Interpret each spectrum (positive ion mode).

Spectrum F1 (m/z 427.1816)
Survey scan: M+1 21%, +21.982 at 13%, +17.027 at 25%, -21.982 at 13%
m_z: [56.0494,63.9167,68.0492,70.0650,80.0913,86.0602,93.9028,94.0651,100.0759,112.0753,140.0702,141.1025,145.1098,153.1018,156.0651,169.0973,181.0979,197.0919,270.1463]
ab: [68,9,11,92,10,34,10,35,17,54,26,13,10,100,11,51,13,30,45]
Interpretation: Candidate ion formulas, none certain: C18H27N4O8+, score 0.63. If right, neutral C18H26N4O8, [M+H]+. Under C18H27N4O8+: fragment formulas: 197.0919 C9H13N2O3+, 181.0979 C9H13N2O2+, 169.0973 C8H13N2O2+, 156.0651 C7H10NO3+, 153.1018 C8H13N2O+, 141.1025 C7H13N2O+, 140.0702 C7H10NO2+, 112.0753 C6H10NO+, 100.0759 C5H10NO+, 94.0651 C6H8N+, 86.0602 C4H8NO+, 70.0650 C4H8N+, 68.0492 C4H6N+, 56.0494 C3H6N+. RT = 9.7 min Energy setting: 50.

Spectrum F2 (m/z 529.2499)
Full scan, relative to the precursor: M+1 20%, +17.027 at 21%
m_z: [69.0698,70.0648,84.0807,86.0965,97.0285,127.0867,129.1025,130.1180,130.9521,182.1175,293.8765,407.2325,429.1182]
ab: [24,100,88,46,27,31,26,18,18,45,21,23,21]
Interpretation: Low-mass fragments fit 129.1025 C6H13N2O+, 127.0867 C6H11N2O+, 97.0285 C5H5O2+, 86.0965 C5H12N+, 84.0807 C5H10N+, 70.0648 C4H8N+, 69.0698 C5H9+. Candidate ion formulas, none certain: C23H37N4O10+, score 0.18. RT = 9.7 min Energy setting: 50.

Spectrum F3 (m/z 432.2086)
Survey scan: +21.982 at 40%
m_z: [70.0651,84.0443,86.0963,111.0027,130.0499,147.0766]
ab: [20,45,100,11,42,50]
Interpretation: Best ion formula, uncertain: C17H30N5O8+. The call may need more than this one scan. Confidence 0.83. RT = 10.0 min Energy setting: 50.
Fragment ions: 70.0651 C4H8N+; 84.0443 C4H6NO+; 86.0963 C5H12N+; 130.0499 C5H8NO3+; 147.0766 C5H11N2O3+

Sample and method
Organism: Escherichia coli
Acquired on: Thermo Orbitrap Exploris 240
This injection: strain: clinical isolate; material: culture supernatant; time: 0 h; treatment: untreated growth control
Study: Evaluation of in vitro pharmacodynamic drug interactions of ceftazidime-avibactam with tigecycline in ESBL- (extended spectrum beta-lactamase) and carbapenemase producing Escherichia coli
